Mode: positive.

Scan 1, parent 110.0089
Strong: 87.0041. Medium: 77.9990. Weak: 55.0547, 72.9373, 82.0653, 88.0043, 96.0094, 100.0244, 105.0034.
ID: Reads as magnesium adduct ion (MgC3H4NO2+). tR 37 s.

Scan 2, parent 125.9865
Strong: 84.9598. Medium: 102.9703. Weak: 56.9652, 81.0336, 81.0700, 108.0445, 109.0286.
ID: Reads as calcium adduct ion (CaC3H4NO2+). tR 38 s.

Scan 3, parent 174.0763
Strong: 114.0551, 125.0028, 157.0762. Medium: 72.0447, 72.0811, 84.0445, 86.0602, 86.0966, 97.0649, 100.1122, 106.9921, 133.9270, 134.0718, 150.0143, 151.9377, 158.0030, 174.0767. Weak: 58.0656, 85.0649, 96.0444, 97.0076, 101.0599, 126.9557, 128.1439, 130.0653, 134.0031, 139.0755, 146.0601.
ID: Neutral losses: C2H4O2 to 114.0551. Likely formula C7H11NO4 ([M+H]+, ion C7H12NO4+). Much of the strong signal is not assigned to this ion. tR 38 s.

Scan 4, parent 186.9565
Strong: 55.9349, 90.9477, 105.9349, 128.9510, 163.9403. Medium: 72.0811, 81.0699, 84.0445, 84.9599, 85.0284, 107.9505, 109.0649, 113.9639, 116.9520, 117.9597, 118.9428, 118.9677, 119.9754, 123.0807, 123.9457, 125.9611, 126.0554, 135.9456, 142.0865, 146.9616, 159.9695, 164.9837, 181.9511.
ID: Likely inorganic or metal-containing ion. tR 33 s.

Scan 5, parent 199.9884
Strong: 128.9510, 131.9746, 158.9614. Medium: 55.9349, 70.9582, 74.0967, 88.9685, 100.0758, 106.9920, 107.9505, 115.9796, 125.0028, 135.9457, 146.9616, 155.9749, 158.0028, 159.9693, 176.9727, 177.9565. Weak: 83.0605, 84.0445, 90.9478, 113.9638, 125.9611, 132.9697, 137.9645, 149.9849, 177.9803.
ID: Likely inorganic or metal-containing ion. tR 33 s.

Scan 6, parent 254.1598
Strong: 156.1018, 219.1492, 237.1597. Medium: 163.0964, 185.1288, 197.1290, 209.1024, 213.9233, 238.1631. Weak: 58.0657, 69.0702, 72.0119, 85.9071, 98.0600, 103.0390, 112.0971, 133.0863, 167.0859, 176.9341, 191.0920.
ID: Neutral losses: C2H7N to 209.1024, C3H9NO2 to 163.0964. Ion formula probably C10H24NO6+. A better scan would help confirm this. Much of the strong signal is not assigned to this ion. tR 36 s.

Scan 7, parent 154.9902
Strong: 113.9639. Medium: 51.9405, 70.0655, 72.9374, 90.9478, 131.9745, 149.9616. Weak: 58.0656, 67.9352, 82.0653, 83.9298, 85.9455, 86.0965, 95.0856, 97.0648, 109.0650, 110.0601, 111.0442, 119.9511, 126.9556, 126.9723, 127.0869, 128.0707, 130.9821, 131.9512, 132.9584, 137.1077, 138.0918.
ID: Likely inorganic or metal-containing ion. tR 33 s.

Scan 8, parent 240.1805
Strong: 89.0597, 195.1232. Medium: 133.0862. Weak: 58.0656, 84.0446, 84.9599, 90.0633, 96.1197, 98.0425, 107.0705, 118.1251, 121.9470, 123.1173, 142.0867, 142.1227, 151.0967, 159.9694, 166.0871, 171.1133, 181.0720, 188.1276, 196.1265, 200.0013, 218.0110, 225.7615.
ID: Neutral losses: C2H7N to 195.1232. Likely 3,6,9,12-Tetraoxatetradecan-1-ol, CCOCCOCCOCCOCCO (C10H22O5, [M+NH4]+). Class: Organooxygen compounds. tR 33 s.
Candidates for C10H22O5 [M+NH4]+, with the chance of each: 3,6,9,12-Tetraoxatetradecan-1-ol, CCOCCOCCOCCOCCO (0.70) | something else (0.30)

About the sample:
Sample: blank injection
